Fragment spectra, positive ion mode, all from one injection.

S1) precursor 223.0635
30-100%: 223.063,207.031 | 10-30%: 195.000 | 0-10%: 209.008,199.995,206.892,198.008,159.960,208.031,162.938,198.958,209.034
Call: Likely siloxane background ion. A better scan would help confirm this. (p = 0.93). RT 216 s.

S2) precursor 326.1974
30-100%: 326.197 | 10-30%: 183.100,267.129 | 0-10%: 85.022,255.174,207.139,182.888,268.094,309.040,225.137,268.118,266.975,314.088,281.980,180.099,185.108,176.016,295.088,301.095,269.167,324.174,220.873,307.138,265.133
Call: Best ion formula, uncertain: C17H28NO5+. A better scan would help confirm this. RT 191 s.

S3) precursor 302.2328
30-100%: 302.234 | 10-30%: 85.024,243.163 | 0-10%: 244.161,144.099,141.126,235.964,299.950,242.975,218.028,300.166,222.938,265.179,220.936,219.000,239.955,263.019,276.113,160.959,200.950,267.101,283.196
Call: Best ion formula, uncertain: C16H32NO4+. A better scan would help confirm this. RT 194 s.

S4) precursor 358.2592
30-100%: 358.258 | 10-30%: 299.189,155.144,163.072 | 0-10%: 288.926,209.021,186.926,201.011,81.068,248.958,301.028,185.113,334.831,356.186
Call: The ion is C19H36NO5+. A better scan would help confirm this. RT 203 s.

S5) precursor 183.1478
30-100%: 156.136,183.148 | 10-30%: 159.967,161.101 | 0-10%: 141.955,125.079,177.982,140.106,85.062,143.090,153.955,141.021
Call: The ion is C10H19N2O+. A better scan would help confirm this. Much of the strong signal is not assigned to this ion. RT 178 s.

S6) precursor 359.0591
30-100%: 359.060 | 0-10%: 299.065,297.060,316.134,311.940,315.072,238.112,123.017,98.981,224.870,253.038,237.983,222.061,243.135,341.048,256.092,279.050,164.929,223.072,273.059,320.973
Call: Precursor loses H2O to 341.048, C3H2O3 to 273.059. No formula scored well. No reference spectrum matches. RT 177 s.

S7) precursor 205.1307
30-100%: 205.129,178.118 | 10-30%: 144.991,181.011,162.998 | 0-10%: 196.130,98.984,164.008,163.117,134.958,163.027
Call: The ion is C10H18N2NaO+. A better scan would help confirm this. RT 180 s.

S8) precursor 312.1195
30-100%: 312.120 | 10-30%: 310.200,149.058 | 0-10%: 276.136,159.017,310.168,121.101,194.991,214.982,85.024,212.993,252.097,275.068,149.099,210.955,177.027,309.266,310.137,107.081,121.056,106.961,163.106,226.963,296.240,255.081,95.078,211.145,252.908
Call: Precursor loses C2H4O2 to 252.097. Small ions: 163.106 C6H15N2O3+, 121.101 C9H13+. No formula scored well. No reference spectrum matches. RT 186 s.

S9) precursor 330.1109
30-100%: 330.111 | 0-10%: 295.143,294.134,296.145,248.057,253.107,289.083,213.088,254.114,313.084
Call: Best ion formula, uncertain: C16H17ClN5O+. (p = 0.63). RT 183 s.
Peak assignments: 330.111: C16H17ClN5O+ precursor | 313.084: C16H14ClN4O+ (loss of NH3) | 294.134: C16H16N5O+ (loss of HCl) | 289.083: C14H14ClN4O+ (loss of C2H3N) | 253.107: C14H13N4O+ (loss of C2H4ClN) | 248.057: C12H11ClN3O+ (loss of C4H6N2)

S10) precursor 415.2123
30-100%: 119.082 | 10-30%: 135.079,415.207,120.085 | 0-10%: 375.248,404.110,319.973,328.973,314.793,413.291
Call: Best ion formula, uncertain: C24H31O6+. Much of the strong signal is not assigned to this ion. RT 241 s.

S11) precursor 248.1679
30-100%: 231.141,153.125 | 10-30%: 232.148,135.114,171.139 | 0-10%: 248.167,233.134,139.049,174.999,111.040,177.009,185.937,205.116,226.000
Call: Best ion formula, uncertain: C12H26NO2S+. Another ion of the same compound would help confirm this. (p = 0.72). RT 194 s.
Peak assignments: 248.167: C12H26NO2S+ precursor | 231.141: C12H23O2S+ (loss of NH3) | 171.139: C10H19O2+ (loss of C2H7NS) | 153.125: C10H17O+ (loss of C2H9NOS)

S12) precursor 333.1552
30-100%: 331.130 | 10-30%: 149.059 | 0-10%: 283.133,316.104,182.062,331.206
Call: Best ion formula, uncertain: C16H21N4O4+. This spectrum alone may not be enough to confirm it. Much of the strong signal is not assigned to this ion. RT 176 s.

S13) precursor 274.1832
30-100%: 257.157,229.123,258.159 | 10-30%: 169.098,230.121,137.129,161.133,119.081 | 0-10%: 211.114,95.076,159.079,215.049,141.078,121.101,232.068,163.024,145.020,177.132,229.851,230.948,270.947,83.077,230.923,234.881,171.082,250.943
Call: Precursor loses NH3 to 257.157, C2H7N to 229.123. No formula scored well. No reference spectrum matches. RT 205 s.

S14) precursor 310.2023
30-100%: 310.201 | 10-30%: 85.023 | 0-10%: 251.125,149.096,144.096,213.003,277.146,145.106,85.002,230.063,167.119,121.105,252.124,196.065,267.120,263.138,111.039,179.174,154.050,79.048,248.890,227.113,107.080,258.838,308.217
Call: Best ion formula, uncertain: C17H28NO4+. A better scan would help confirm this. RT 187 s.

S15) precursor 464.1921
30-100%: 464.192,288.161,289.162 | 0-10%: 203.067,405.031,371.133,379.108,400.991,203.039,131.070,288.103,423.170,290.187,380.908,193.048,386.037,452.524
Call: C23H30NO9+; most likely C23H29NO9 as [M+H]+. No structure assigned. Likely class: Organooxygen compounds. A better scan would help confirm this. (p = 0.92). RT 181 s.
Ranked candidates for C23H29NO9 [M+H]+: 19% COc1cc(C=CC=CC(=O)N2CCCCC2)ccc1OC1OC(C(=O)O)C(O)C(O)C1O (in silico) | 3% COc1ccc(C=CC=CC(=O)N2CCCCC2)cc1OC1OC(C(=O)O)C(O)C(O)C1O (in silico) | 78% other
Peak assignments: 464.192: C23H30NO9+ precursor | 371.133: C17H23O9+ (loss of C6H7N) | 288.161: C17H22NO3+ | 203.067: C12H11O3+ | 203.039: C4H11O9+ | 193.048: C10H9O4+ | 131.070: C6H11O3+

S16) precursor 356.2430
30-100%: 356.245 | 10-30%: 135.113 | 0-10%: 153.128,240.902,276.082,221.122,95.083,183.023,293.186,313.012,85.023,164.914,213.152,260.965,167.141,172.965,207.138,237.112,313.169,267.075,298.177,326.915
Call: Best ion formula, uncertain: C19H34NO5+. A better scan would help confirm this. RT 194 s.

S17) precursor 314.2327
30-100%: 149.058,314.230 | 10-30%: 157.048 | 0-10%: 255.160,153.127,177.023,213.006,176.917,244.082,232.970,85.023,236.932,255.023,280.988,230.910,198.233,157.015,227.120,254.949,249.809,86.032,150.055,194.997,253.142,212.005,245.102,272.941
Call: The ion is C17H32NO4+. A better scan would help confirm this. (p = 0.98). RT 200 s.
Peak assignments: 314.230: C17H32NO4+ precursor | 255.160: C14H23O4+ (loss of C3H9N) | 157.048: C7H9O4+ | 153.127: C10H17O+ | 150.055: C8H8NO2+ | 149.058: C9H9O2+

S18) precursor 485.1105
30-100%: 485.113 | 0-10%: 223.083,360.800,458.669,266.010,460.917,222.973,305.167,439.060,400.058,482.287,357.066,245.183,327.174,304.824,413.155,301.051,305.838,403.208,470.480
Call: Best ion formula, uncertain: C23H21F3N2NaO3S+. Another ion of the same compound would help confirm this. RT 304 s.

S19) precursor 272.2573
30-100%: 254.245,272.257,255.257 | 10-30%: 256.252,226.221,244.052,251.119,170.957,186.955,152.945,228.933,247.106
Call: Best ion formula, uncertain: C16H34NO2+. RT 230 s.

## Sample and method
Source: Homo sapiens
Acquired on: maXis
Clinical group: healthy
Material: urine
Data set: DrugMetabolism
